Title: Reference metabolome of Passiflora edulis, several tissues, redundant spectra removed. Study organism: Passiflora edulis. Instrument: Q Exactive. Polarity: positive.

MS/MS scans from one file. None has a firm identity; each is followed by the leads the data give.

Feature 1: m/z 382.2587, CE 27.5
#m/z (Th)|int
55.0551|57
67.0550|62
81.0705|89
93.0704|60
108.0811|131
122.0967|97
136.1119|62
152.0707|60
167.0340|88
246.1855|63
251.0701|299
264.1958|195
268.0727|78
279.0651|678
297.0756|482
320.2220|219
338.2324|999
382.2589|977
Main product ions: 338.2324 C19H32NO4+, 320.2220 C19H30NO3+. Best ion formula, uncertain: C21H36NO5+. Confidence 0.63.

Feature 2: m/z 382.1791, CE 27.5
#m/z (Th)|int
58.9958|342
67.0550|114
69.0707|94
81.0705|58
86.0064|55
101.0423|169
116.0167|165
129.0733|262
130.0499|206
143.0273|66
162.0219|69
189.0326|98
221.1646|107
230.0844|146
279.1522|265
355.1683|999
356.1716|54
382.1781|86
Precursor loses HCN to 355.1683. By mass alone: 130.0499 C5H8NO3+, 81.0705 C6H9+. No formula scored well. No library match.

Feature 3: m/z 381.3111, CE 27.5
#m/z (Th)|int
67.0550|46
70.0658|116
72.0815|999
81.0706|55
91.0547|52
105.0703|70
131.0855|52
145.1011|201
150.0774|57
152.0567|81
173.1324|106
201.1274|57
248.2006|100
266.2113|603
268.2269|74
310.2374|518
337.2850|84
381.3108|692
Peaks explained: 266.2113 C16H28NO2+, 72.0815 C4H10N+. Best ion formula, uncertain: C22H41N2O3+. Confidence 0.68.

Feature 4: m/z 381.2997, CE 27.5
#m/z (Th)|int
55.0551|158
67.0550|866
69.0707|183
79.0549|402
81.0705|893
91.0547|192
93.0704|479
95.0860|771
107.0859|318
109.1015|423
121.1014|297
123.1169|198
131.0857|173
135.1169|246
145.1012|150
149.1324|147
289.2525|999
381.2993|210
Fragments: 289.2525 C20H33O+, 109.1015 C8H13+, 95.0860 C7H11+, 93.0704 C7H9+, 81.0705 C6H9+, 67.0550 C5H7+. Ion C23H41O4+, likely [M+H]+ of C23H40O4; structure open. Confidence 0.97.

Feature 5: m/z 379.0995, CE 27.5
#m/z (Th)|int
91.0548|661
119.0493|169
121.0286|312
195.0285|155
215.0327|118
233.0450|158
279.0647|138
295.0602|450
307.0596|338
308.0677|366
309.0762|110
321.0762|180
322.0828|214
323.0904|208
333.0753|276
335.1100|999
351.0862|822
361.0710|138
Precursor loses CO2 to 335.1100. By mass alone: 91.0548 C7H7+. Possible markers: 91.0548 (benzyl or tropylium). No formula scored well. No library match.

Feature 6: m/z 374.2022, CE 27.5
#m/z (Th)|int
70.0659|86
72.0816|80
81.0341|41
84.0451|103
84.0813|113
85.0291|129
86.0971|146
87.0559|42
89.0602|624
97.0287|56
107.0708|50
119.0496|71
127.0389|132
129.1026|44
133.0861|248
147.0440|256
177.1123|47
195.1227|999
Tentatively OCCOCCOCCOCCOC1OC(CO)C(O)C(O)C1O or a related isomer (C14H28O10, [M+NH4]+). Likely class: Organooxygen compounds. Confidence 0.58.
Chance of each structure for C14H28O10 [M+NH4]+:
OCCOCCOCCOCCOC1OC(CO)C(O)C(O)C1O (0.58)
none of these (0.42)

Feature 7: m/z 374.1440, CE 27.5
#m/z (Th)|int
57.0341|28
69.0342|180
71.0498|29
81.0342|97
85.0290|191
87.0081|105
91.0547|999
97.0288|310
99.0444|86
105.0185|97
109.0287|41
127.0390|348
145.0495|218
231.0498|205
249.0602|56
Fragments: 145.0495 C6H9O4+, 127.0390 C6H7O3+, 97.0288 C5H5O2+, 91.0547 C7H7+. Tentatively O=C(O)CC(=O)OCC1OC(OCc2ccccc2)C(O)C(O)C1O or a related isomer (C16H20O9, [M+NH4]+). Confidence 0.54.
Chance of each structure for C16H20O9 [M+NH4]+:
O=C(O)CC(=O)OCC1OC(OCc2ccccc2)C(O)C(O)C1O (0.54)
none of these (0.46)

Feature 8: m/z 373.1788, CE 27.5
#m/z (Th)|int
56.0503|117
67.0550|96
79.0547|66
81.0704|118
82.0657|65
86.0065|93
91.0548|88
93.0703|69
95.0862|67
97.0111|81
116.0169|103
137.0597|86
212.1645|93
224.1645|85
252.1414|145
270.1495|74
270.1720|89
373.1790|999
By mass alone: 95.0862 C7H11+, 93.0703 C7H9+, 91.0548 C7H7+, 82.0657 C5H8N+, 81.0704 C6H9+, 79.0547 C6H7+. Possible markers: 91.0548 (benzyl or tropylium). No formula scored well. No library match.
